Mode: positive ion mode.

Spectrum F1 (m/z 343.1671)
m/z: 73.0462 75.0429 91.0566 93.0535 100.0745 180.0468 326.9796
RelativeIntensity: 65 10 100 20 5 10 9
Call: Fragments with one fitting formula: 93.0535 C3H9O3+, 75.0429 C3H7O2+. No confident formula. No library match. Retention 374 s.

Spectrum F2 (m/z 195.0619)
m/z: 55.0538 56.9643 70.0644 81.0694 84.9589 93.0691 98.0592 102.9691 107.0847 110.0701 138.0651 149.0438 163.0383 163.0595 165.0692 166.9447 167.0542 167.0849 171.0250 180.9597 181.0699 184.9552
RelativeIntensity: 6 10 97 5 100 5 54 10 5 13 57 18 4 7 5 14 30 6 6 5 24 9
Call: Fragments with one fitting formula: 138.0651 C6H8N3O+, 55.0538 C4H7+. No confident formula. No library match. Retention 405 s.

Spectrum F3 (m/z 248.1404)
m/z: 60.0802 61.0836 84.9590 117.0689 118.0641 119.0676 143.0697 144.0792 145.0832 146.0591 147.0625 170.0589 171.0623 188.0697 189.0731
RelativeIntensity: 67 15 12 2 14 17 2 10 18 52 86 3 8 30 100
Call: Fragments with one fitting formula: 144.0792 C10H10N+, 118.0641 C8H8N+, 60.0802 C3H10N+. No confident formula. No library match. Retention 406 s.

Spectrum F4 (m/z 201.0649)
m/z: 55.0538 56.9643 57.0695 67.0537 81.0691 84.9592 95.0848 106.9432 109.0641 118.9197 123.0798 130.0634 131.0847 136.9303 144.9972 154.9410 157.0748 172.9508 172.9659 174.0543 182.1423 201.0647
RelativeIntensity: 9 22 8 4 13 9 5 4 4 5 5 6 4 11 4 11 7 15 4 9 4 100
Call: Precursor loses HCN to 174.0543, CO2 to 157.0748. Fragments with one fitting formula: 157.0748 C10H9N2+, 123.0798 C8H11O+, 109.0641 C7H9O+, 95.0848 C7H11+, 81.0691 C6H9+, 67.0537 C5H7+, 55.0538 C4H7+. No confident formula. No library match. Retention 448 s.

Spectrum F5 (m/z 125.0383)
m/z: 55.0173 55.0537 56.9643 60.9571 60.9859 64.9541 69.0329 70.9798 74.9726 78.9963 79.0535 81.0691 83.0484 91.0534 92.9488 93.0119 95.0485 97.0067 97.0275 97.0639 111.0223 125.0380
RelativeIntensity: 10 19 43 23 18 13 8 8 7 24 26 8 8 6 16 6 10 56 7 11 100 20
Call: Precursor loses C2H4 to 97.0067, C2H6O to 78.9963. No confident formula. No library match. Retention 473 s.

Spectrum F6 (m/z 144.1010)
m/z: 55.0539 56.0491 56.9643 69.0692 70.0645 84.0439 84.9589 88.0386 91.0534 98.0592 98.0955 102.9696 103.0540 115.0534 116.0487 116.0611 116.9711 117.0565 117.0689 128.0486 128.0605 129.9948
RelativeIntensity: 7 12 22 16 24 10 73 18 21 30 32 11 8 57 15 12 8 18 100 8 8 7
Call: Composition C7H14NO2+; not identified further. A better scan would help confirm this. Retention 407 s.

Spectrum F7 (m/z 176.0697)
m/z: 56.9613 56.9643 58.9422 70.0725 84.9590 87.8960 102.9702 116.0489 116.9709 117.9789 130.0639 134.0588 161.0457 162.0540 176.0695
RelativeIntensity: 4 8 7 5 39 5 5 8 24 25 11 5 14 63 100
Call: Ion C10H10NO2+, likely [M+H]+ of C10H9NO2; structure open. Retention 475 s.

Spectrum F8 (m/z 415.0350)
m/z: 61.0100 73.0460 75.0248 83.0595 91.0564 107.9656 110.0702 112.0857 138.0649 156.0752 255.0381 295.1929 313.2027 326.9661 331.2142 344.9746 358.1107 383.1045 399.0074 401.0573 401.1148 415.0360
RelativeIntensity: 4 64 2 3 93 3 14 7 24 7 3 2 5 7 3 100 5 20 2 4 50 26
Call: Fragments with one fitting formula: 156.0752 C6H10N3O2+, 138.0649 C6H8N3O+, 112.0857 C5H10N3+, 110.0702 C5H8N3+. No confident formula. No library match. Retention 366 s.

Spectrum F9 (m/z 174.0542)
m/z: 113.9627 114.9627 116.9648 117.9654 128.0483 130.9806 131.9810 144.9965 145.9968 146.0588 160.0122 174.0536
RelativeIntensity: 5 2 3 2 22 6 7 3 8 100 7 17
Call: Ion C10H8NO2+, likely [M+H]+ of C10H7NO2; structure open. A better scan would help confirm this. (p = 0.92). Retention 474 s.
Peaks:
174.0536: precursor
146.0588: C9H8NO+ loss of CO
128.0483: C9H6N+ loss of CH2O2

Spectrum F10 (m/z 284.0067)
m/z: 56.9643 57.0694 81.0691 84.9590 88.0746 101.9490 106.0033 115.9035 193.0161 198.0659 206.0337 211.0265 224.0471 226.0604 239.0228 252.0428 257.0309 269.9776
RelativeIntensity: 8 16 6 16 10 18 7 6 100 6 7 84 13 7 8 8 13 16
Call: Fragments with one fitting formula: 81.0691 C6H9+, 57.0694 C4H9+. No confident formula. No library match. Retention 413 s.

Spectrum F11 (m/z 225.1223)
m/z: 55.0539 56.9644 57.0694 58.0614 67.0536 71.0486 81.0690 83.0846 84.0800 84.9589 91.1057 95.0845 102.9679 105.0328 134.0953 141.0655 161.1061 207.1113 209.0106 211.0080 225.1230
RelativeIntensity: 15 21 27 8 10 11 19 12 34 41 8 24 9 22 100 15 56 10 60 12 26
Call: Best ion formula, uncertain: C11H17N2O3+. (p = 0.90). Retention 434 s.
Peaks:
225.1230: precursor
207.1113: C11H15N2O2+ loss of H2O
161.1061: C10H13N2+ loss of CH2O2 + H2O
141.0655: C6H9N2O2+ loss of C5H8O
134.0953: C9H12N+ loss of C2H5NO3
105.0328: C7H5O+
95.0845: C7H11+
84.0800: C5H10N+
83.0846: C6H11+
81.0690: C6H9+
71.0486: C4H7O+
67.0536: C5H7+
57.0694: C4H9+
55.0539: C4H7+

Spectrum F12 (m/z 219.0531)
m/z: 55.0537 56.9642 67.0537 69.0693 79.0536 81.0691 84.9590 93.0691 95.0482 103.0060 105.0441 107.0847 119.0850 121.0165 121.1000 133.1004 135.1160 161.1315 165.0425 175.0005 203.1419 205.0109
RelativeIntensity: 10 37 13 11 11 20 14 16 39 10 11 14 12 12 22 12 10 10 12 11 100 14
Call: Fragments with one fitting formula: 105.0441 C6H5N2+, 95.0482 C6H7O+, 81.0691 C6H9+, 79.0536 C6H7+, 69.0693 C5H9+, 67.0537 C5H7+, 55.0537 C4H7+. No confident formula. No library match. Retention 415 s.

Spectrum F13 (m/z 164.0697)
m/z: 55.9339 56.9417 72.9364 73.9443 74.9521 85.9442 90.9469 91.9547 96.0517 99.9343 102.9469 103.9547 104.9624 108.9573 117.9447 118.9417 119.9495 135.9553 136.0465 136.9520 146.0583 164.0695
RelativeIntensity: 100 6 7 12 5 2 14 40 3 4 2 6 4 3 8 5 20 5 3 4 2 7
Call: Best ion formula, uncertain: C9H10NO2+. Much of the strong signal is not assigned to this ion. Retention 453 s.

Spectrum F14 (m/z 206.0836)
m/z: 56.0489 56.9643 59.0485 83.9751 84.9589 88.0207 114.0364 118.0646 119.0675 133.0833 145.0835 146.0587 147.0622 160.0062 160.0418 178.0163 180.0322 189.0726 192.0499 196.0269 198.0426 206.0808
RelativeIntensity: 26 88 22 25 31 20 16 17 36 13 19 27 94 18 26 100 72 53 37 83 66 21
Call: Best ion formula, uncertain: C8H16NO3S+. This spectrum alone may not be enough to confirm it. Much of the strong signal is not assigned to this ion. Retention 388 s.

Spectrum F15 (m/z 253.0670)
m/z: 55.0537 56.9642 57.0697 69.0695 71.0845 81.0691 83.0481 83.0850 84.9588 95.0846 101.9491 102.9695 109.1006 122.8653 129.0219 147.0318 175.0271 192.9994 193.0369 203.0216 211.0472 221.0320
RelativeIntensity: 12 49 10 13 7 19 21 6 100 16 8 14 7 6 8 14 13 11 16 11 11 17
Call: Fragments with one fitting formula: 95.0846 C7H11+, 83.0850 C6H11+, 83.0481 C5H7O+, 81.0691 C6H9+, 71.0845 C5H11+, 69.0695 C5H9+, 57.0697 C4H9+, 55.0537 C4H7+. No confident formula. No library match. Retention 387 s.

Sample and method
Organism: Homo sapiens
Acquired on: Orbitrap Fusion Lumos
Sample metadata: method: C18 HSS T3, positive mode; material: plasma (NIST SRM 1950); extract: cold ethanol protein precipitation
Title: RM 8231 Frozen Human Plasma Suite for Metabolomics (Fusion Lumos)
